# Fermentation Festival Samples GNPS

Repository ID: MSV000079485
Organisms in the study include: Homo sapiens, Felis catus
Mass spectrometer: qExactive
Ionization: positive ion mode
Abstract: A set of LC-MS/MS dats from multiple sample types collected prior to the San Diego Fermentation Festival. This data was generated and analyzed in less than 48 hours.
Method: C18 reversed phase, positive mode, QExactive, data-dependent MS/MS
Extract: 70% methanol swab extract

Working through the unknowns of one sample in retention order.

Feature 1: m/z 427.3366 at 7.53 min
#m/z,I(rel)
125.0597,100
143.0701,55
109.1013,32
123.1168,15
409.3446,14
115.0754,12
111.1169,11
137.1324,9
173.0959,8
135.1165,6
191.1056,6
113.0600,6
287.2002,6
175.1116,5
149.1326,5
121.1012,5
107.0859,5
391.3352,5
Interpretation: By mass alone: 149.1326 C11H17+, 143.0701 C7H11O3+, 137.1324 C10H17+, 135.1165 C10H15+, 125.0597 C7H9O2+, 123.1168 C9H15+, 115.0754 C6H11O2+, 113.0600 C6H9O2+, 111.1169 C8H15+, 109.1013 C8H13+, 107.0859 C8H11+. No formula scored well. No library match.

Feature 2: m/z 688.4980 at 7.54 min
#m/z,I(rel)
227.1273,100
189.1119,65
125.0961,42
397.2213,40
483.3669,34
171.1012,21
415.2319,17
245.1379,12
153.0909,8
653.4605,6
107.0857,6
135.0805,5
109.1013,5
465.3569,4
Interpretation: By mass alone: 171.1012 C9H15O3+, 125.0961 C8H13O+, 107.0857 C8H11+. No formula scored well. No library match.

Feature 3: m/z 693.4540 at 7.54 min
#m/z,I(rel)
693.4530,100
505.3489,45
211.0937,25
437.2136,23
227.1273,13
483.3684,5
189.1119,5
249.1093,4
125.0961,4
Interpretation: By mass alone: 125.0961 C8H13O+. No formula scored well. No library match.

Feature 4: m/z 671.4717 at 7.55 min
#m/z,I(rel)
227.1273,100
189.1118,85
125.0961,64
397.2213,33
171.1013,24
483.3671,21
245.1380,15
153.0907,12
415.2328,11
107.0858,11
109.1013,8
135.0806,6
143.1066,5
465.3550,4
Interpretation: By mass alone: 171.1013 C9H15O3+, 143.1066 C8H15O2+, 135.0806 C9H11O+, 125.0961 C8H13O+, 109.1013 C8H13+, 107.0858 C8H11+. No formula scored well. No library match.

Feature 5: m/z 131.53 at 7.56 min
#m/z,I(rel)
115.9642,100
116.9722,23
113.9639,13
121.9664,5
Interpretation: Reads as inorganic or metal-containing ion.

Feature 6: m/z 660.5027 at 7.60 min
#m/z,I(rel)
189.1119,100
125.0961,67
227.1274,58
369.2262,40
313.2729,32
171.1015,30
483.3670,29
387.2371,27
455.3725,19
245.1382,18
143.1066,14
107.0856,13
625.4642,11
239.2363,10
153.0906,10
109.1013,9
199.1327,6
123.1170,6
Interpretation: By mass alone: 171.1015 C9H15O3+, 143.1066 C8H15O2+, 125.0961 C8H13O+, 123.1170 C9H15+, 109.1013 C8H13+, 107.0856 C8H11+. No formula scored well. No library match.

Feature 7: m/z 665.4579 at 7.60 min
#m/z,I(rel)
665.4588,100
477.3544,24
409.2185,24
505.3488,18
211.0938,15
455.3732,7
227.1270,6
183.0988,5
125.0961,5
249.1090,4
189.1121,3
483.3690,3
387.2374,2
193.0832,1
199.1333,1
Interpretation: By mass alone: 125.0961 C8H13O+. No formula scored well. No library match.

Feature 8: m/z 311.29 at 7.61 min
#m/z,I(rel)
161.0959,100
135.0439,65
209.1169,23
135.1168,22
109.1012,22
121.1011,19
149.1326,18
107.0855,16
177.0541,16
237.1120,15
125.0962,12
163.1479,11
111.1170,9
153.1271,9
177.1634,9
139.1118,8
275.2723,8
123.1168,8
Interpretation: By mass alone: 111.1170 C8H15+, 109.1012 C8H13+, 107.0855 C8H11+. No formula scored well. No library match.

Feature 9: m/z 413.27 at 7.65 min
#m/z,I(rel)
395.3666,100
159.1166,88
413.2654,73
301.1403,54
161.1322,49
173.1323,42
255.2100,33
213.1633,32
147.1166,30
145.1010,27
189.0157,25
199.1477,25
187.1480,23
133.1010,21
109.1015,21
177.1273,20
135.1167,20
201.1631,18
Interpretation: By mass alone: 173.1323 C13H17+, 161.1322 C12H17+, 159.1166 C12H15+, 147.1166 C11H15+, 145.1010 C11H13+, 135.1167 C10H15+, 133.1010 C10H13+, 109.1015 C8H13+. No formula scored well. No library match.

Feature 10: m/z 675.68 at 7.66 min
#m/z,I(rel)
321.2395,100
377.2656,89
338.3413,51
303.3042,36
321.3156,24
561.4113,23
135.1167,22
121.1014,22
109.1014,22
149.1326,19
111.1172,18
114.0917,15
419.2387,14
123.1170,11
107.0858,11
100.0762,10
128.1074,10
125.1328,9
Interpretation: The ion at 338.3413 would be the monomer if this is a proton-bound dimer. By mass alone: 149.1326 C11H17+, 135.1167 C10H15+, 128.1074 C7H14NO+, 125.1328 C9H17+, 123.1170 C9H15+, 114.0917 C6H12NO+, 111.1172 C8H15+, 109.1014 C8H13+, 107.0858 C8H11+, 100.0762 C5H10NO+. No formula scored well. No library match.

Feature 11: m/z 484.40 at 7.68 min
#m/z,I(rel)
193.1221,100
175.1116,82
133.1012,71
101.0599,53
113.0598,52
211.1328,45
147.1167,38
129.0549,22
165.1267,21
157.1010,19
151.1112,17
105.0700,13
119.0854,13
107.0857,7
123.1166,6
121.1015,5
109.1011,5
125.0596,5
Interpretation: By mass alone: 157.1010 C12H13+, 147.1167 C11H15+, 133.1012 C10H13+, 129.0549 C6H9O3+, 123.1166 C9H15+, 119.0854 C9H11+, 113.0598 C6H9O2+, 107.0857 C8H11+, 105.0700 C8H9+, 101.0599 C5H9O2+. No formula scored well. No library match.

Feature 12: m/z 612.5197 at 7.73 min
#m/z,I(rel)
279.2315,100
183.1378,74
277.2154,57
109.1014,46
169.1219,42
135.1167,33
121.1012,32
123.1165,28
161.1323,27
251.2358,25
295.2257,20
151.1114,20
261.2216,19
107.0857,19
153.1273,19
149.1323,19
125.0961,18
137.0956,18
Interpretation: By mass alone: 161.1323 C12H17+, 153.1273 C10H17O+, 151.1114 C10H15O+, 149.1323 C11H17+, 135.1167 C10H15+, 125.0961 C8H13O+, 123.1165 C9H15+, 109.1014 C8H13+, 107.0857 C8H11+. No formula scored well. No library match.

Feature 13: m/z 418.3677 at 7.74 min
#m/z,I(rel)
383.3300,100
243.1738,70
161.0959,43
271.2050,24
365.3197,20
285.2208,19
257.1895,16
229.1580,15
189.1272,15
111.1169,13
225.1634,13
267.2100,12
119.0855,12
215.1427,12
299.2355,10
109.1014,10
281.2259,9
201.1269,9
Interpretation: By mass alone: 119.0855 C9H11+, 111.1169 C8H15+, 109.1014 C8H13+. No formula scored well. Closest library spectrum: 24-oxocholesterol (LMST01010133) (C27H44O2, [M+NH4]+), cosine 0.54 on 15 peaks; too weak to name it.

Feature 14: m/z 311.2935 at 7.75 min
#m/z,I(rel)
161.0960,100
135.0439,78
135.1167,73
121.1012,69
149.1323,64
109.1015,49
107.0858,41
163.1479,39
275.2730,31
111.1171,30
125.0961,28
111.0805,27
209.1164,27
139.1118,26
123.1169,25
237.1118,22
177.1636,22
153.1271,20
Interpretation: By mass alone: 153.1271 C10H17O+, 139.1118 C9H15O+, 125.0961 C8H13O+, 123.1169 C9H15+, 111.1171 C8H15+, 111.0805 C7H11O+, 109.1015 C8H13+, 107.0858 C8H11+. No formula scored well. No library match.

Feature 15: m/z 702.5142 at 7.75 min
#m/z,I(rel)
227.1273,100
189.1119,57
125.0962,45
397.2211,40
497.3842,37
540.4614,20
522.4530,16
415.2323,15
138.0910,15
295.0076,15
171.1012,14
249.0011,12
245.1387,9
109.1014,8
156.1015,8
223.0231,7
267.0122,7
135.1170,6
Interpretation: By mass alone: 171.1012 C9H15O3+, 156.1015 C8H14NO2+, 138.0910 C8H12NO+, 135.1170 C10H15+, 125.0962 C8H13O+, 109.1014 C8H13+. No formula scored well. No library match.

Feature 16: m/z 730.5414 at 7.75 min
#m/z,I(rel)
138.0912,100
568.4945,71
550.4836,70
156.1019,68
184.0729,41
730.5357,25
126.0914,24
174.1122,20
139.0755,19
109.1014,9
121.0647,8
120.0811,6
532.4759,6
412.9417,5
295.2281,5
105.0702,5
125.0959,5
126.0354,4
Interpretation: By mass alone: 174.1122 C8H16NO3+, 156.1019 C8H14NO2+, 139.0755 C8H11O2+, 138.0912 C8H12NO+, 126.0914 C7H12NO+, 121.0647 C8H9O+, 120.0811 C8H10N+, 109.1014 C8H13+. No formula scored well. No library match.

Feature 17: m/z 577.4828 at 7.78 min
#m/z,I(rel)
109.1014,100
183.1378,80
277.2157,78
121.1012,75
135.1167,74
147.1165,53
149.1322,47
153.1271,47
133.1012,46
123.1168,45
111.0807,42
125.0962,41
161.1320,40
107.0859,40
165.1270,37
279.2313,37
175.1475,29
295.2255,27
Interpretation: By mass alone: 165.1270 C11H17O+, 161.1320 C12H17+, 153.1271 C10H17O+, 149.1322 C11H17+, 147.1165 C11H15+, 135.1167 C10H15+, 133.1012 C10H13+, 125.0962 C8H13O+, 123.1168 C9H15+, 111.0807 C7H11O+, 109.1014 C8H13+, 107.0859 C8H11+. No formula scored well. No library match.

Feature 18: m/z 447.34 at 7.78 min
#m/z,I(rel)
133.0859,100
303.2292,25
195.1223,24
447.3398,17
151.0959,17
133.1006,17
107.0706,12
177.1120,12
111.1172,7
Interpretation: By mass alone: 133.1006 C10H13+, 133.0859 C6H13O3+, 111.1172 C8H15+, 107.0706 C4H11O3+. Commonly read as 133.0859 (polyethylene glycol unit), though other structures fit. No formula scored well. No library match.

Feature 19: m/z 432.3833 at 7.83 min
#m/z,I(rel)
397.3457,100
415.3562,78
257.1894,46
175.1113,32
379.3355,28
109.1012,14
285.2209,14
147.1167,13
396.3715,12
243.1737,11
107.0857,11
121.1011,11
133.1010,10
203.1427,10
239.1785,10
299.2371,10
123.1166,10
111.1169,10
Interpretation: By mass alone: 147.1167 C11H15+, 133.1010 C10H13+, 123.1166 C9H15+, 111.1169 C8H15+, 109.1012 C8H13+, 107.0857 C8H11+. No formula scored well. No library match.

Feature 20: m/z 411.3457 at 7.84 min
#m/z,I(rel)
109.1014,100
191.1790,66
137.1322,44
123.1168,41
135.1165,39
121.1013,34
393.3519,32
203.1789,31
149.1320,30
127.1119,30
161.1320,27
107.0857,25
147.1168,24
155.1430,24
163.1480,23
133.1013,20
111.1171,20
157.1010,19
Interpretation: By mass alone: 163.1480 C12H19+, 161.1320 C12H17+, 157.1010 C12H13+, 155.1430 C10H19O+, 149.1320 C11H17+, 147.1168 C11H15+, 137.1322 C10H17+, 135.1165 C10H15+, 133.1013 C10H13+, 127.1119 C8H15O+, 123.1168 C9H15+, 111.1171 C8H15+, 109.1014 C8H13+, 107.0857 C8H11+. No formula scored well. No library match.

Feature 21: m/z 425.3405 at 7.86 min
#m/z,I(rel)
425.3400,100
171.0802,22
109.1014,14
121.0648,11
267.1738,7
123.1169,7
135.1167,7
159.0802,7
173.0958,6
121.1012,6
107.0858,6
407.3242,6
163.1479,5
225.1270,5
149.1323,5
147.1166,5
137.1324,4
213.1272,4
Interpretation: By mass alone: 163.1479 C12H19+, 149.1323 C11H17+, 147.1166 C11H15+, 137.1324 C10H17+, 135.1167 C10H15+, 123.1169 C9H15+, 121.0648 C8H9O+, 109.1014 C8H13+, 107.0858 C8H11+. No formula scored well. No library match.

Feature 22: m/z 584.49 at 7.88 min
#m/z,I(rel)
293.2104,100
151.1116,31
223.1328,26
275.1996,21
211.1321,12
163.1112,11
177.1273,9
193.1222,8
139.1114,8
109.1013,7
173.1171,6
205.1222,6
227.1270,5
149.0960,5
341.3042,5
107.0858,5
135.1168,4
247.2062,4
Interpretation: By mass alone: 173.1171 C9H17O3+, 151.1116 C10H15O+, 149.0960 C10H13O+, 139.1114 C9H15O+, 109.1013 C8H13+. No formula scored well. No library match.

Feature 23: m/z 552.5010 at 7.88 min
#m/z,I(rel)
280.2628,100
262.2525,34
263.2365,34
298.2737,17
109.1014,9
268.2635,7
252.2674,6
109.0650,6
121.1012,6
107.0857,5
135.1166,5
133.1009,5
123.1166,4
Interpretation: By mass alone: 109.1014 C8H13+, 109.0650 C7H9O+, 107.0857 C8H11+. No formula scored well. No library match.

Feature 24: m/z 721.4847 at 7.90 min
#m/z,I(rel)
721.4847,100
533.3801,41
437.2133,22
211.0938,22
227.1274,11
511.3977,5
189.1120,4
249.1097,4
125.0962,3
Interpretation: By mass alone: 125.0962 C8H13O+. No formula scored well. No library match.

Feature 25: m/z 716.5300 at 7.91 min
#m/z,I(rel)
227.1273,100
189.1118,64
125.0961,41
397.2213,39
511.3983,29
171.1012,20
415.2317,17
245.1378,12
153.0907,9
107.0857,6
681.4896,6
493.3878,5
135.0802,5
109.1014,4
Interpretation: By mass alone: 171.1012 C9H15O3+, 125.0961 C8H13O+, 107.0857 C8H11+. No formula scored well. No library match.
